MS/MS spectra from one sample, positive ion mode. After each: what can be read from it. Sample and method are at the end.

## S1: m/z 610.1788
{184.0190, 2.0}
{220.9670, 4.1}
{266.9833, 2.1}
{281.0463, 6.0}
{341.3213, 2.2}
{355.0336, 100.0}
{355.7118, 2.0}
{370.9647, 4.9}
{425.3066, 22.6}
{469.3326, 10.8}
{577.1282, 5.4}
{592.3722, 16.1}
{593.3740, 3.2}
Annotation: Reads as siloxane background ion. This scan alone may not settle the call. RT = 1189 s

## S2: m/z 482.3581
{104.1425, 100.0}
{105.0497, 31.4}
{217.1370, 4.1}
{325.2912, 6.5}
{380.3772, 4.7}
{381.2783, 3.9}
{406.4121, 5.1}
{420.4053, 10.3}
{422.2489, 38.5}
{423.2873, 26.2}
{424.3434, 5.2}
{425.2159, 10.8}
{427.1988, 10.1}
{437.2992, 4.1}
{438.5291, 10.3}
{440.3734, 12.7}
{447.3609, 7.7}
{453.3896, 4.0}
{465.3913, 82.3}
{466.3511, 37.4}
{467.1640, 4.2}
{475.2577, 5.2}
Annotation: Ion formula C24H53NO6P+; adduct and structure open. This scan alone may not settle the call. Much of the strong signal is not assigned to this ion. RT = 1169 s

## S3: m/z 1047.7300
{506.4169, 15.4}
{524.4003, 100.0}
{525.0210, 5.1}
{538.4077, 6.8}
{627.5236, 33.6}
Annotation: Ion formula C52H109N2O14P2+; adduct and structure open. This scan alone may not settle the call. Much of the strong signal is not assigned to this ion. RT = 1266 s

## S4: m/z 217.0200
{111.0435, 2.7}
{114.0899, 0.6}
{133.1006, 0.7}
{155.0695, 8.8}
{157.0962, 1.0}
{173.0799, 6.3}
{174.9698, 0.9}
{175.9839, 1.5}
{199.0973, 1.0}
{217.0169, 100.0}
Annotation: Formula: undetermined. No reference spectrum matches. RT = 1397 s

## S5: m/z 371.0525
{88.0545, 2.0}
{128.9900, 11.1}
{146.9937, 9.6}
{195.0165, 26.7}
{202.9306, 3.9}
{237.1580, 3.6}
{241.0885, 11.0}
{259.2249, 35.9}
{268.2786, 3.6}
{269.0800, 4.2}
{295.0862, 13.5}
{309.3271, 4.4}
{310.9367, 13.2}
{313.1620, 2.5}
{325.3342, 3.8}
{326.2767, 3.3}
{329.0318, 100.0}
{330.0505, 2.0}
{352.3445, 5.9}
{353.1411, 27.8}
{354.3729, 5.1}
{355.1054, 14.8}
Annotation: Reads as metal adduct ion. This scan alone may not settle the call. RT = 1289 s

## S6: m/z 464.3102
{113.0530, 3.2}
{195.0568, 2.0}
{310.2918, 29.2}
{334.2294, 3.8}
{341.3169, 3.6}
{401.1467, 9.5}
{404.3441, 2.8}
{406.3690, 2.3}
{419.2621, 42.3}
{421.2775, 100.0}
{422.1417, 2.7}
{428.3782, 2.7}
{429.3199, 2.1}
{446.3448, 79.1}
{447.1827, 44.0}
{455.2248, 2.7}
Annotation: Ion formula C23H47NO6P+; adduct and structure open. This scan alone may not settle the call. Much of the strong signal is not assigned to this ion. RT = 1301 s

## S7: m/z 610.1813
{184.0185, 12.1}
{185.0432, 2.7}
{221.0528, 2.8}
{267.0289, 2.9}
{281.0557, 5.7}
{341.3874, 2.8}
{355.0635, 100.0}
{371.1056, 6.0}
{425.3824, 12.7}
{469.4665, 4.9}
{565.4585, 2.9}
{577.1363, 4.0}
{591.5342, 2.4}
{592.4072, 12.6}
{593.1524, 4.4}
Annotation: Reads as siloxane background ion. This scan alone may not settle the call. RT = 1297 s

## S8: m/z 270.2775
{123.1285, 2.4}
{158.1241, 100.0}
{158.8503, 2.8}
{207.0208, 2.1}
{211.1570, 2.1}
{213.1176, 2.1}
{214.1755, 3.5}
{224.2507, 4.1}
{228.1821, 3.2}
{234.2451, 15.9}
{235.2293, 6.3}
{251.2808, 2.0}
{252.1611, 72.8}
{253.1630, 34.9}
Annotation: Best ion formula, uncertain: C17H36NO+. Much of the strong signal is not assigned to this ion. RT = 1207 s

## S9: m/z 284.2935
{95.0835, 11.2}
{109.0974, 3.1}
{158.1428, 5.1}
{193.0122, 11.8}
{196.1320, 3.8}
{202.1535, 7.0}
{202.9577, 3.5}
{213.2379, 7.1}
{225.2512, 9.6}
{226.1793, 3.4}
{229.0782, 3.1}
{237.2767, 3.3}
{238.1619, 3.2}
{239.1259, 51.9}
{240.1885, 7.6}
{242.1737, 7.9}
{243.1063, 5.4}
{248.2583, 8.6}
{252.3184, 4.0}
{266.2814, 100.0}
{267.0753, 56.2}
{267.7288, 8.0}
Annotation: Best ion formula, uncertain: C18H38NO+. Much of the strong signal is not assigned to this ion. RT = 1128 s

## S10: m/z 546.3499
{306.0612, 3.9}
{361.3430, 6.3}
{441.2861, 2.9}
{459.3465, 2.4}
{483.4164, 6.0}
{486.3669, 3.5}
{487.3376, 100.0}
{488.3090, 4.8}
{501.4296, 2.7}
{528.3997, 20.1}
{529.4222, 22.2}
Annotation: Best ion formula, uncertain: C26H54NNaO7P+. RT = 1358 s

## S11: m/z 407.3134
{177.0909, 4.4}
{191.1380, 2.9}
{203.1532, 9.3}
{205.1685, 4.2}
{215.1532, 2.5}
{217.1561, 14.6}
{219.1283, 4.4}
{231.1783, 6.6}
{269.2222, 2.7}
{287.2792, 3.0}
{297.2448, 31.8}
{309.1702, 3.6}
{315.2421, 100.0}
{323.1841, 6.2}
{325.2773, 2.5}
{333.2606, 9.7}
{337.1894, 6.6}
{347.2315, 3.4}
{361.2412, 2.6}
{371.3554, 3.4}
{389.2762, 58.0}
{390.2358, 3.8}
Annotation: Ion formula C25H43O4+; adduct and structure open. This scan alone may not settle the call. Much of the strong signal is not assigned to this ion. RT = 1319 s

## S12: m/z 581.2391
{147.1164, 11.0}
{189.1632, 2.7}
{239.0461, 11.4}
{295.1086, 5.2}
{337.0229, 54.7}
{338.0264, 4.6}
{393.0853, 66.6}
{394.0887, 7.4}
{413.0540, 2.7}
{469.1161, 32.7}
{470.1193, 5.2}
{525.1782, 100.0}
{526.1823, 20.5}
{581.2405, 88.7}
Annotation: Mass differences fit C4H8 to 525.1782. By mass alone: 147.1164 C11H15+. Formula: undetermined. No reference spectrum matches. RT = 1177 s

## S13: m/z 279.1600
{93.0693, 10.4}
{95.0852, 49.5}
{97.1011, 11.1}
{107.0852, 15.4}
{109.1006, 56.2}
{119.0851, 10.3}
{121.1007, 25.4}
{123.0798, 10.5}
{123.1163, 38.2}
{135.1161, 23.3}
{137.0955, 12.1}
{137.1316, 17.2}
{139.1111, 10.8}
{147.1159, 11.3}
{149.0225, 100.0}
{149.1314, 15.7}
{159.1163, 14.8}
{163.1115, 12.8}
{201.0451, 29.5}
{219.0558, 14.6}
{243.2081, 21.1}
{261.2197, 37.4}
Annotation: By mass alone: 163.1115 C11H15O+, 159.1163 C12H15+, 149.1314 C11H17+, 147.1159 C11H15+, 139.1111 C9H15O+, 137.1316 C10H17+, 137.0955 C9H13O+, 135.1161 C10H15+, 123.1163 C9H15+, 123.0798 C8H11O+, 121.1007 C9H13+, 119.0851 C9H11+, 109.1006 C8H13+, 107.0852 C8H11+, 97.1011 C7H13+, 95.0852 C7H11+, 93.0693 C7H9+. Tentative formulas, best first: C13H27O4S+, score 0.46. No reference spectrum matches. RT = 1400 s

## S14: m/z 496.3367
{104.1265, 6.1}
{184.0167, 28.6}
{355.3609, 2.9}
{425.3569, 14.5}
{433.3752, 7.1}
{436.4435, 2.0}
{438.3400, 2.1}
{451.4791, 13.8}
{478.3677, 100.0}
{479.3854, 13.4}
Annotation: Best ion formula, uncertain: C24H51NO7P+. This scan alone may not settle the call. Much of the strong signal is not assigned to this ion. RT = 1392 s

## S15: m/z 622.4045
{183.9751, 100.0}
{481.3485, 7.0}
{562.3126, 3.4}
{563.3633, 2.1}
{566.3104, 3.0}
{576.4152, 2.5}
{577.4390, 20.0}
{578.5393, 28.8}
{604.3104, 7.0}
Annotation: Tentative formulas, best first: C31H61NO9P+, score 0.26. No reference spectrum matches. RT = 1258 s

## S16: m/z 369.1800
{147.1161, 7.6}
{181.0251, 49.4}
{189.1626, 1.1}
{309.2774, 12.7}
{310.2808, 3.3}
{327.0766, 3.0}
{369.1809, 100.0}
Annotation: By mass alone: 147.1161 C11H15+. Tentative formulas, best first: C19H30O5P+, score 0.26. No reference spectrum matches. RT = 1484 s

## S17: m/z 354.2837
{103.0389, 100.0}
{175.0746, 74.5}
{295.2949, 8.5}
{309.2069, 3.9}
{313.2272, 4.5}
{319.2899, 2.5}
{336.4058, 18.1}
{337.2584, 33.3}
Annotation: Mass differences fit NH3 to 337.2584. By mass alone: 103.0389 C4H7O3+. Formula: undetermined. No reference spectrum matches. RT = 1307 s

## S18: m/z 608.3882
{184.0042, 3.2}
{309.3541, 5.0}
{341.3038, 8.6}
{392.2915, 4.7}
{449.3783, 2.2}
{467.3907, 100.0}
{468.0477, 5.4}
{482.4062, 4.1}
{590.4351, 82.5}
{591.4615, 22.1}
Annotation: Best ion formula, uncertain: C30H59NO9P+. This scan alone may not settle the call. Much of the strong signal is not assigned to this ion. RT = 1365 s

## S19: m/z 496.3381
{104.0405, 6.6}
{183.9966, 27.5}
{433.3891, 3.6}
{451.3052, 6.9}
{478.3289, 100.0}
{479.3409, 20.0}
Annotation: Best ion formula, uncertain: C24H51NO7P+. This scan alone may not settle the call. RT = 1274 s.
Fragment ions: 478.3289 C24H49NO6P+ (H2O lost)

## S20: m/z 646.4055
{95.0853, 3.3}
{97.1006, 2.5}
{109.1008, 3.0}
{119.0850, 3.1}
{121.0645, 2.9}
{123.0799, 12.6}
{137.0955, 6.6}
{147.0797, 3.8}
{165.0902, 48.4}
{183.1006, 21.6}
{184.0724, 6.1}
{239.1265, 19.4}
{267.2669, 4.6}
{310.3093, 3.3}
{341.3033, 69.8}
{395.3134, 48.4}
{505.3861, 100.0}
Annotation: Best ion formula, uncertain: C33H61NO9P+. RT = 1416 s.
Fragment ions: 123.0799 C8H11O+; 137.0955 C9H13O+; 165.0902 C10H13O2+; 183.1006 C10H15O3+; 184.0724 C5H15NO4P+; 239.1265 C13H19O4+; 267.2669 C18H35O+; 341.3033 C21H41O3+; 395.3134 C24H43O4+; 505.3861 C31H53O5+

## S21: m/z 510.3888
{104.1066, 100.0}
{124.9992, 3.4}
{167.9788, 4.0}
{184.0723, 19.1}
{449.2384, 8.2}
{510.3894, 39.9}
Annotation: Likely the lipid LPC O-18:0 (C26H56NO6P, [M+H]+). RT = 1437 s.
Fragment ions: 104.1066 C5H14NO+; 184.0723 C5H15NO4P+; 510.3894 precursor

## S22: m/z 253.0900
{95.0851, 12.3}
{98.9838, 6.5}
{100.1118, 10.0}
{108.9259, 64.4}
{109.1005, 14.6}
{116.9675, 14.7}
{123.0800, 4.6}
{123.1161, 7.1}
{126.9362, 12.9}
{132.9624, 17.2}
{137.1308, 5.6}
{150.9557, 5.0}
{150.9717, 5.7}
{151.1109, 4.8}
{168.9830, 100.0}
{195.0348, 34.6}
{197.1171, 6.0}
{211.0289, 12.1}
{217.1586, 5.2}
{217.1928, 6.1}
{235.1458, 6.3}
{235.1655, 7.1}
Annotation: By mass alone: 123.1161 C9H15+, 109.1005 C8H13+, 95.0851 C7H11+. Formula: undetermined. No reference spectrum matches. RT = 1326 s

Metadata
Organism: Mus musculus
Instrument: LTQ Orbitrap Velos
Preparation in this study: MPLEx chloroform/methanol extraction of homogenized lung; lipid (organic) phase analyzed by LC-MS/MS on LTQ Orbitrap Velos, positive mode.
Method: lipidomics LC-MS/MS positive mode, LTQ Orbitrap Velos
Material: lung
Time: 7 days
Data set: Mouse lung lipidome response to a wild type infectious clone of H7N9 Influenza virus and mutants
Tags: omics, lipidomics, H7N9
